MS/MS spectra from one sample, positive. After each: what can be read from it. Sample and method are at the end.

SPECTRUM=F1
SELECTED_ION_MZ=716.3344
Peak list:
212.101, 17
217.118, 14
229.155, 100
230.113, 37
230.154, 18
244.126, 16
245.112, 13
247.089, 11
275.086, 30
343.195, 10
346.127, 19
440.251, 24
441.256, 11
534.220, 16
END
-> Formula candidates: C34H51N3NaO12+, score 0.39. Retention time: 6.0 min.

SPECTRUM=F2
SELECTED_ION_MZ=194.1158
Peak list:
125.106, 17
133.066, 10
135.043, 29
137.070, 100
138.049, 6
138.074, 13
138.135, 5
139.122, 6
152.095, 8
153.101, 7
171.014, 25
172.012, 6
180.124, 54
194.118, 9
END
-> Losses from the precursor: C3H9N to 135.043. Fragments with one fitting formula: 125.106 C7H13N2+. Retention time: 6.6 min.

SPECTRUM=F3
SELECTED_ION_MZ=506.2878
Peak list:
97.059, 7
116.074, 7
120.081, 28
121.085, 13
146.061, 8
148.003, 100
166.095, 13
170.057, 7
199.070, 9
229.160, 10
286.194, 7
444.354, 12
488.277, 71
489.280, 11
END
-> Tentative composition C26H45NNaO5S+. Retention time: 7.3 min.
Assigned peaks: 120.081 = C8H10N+; 148.003 = C2H7NNaO3S+; 170.057 = C9H9NNaO+; 488.277 = C26H43NNaO4S+ loss of H2O
Possible structures for C26H45NO5S [M+Na]+ (probability): Taurolithocholic acid, CC(CCC(=O)NCCS(=O)(=O)O)C1CCC2C3CCC4CC(O)CCC4(C)C3CCC12C 0.11; none of these 0.89

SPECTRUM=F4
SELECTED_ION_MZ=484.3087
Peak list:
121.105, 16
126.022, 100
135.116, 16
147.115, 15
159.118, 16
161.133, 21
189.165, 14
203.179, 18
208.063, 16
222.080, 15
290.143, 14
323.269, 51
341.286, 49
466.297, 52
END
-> Tentative composition C26H46NO5S+. Another ion of the same compound would help confirm this. Retention time: 7.8 min.
Assigned peaks: 126.022 = C2H8NO3S+; 135.116 = C10H15+; 203.179 = C15H23+; 208.063 = C7H14NO4S+; 341.286 = C21H41OS+; 466.297 = C26H44NO4S+ loss of H2O

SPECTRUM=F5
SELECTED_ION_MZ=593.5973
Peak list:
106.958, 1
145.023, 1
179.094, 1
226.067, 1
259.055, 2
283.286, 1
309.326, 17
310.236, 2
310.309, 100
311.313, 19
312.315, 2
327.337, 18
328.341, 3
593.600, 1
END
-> [M+H]+ of C38H76N2O2; a weak lead is CCCCCCCCCCCCCCCCCC(=O)NCCNC(=O)CCCCCCCCCCCCCCCCC or something close to it. Class: Fatty Acyls. Retention time: 11.9 min.
Assigned peaks: 309.326 = C20H41N2+; 310.309 = C20H40NO+; 327.337 = C20H43N2O+; 593.600 = precursor
Possible structures for C38H76N2O2 [M+H]+ (probability): CCCCCCCCCCCCCCCCCC(=O)NCCNC(=O)CCCCCCCCCCCCCCCCC 0.44; none of these 0.56

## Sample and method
Organism: Staphylococcus aureus
Instrument: maXis
This injection: treatment: monoculture; material: culture supernatant XAD16 extract; strain: JE2; method: C18 reversed phase, ESI positive, maXis Q-TOF; setting: anaerobic culture; medium: BHI liquid medium
Title: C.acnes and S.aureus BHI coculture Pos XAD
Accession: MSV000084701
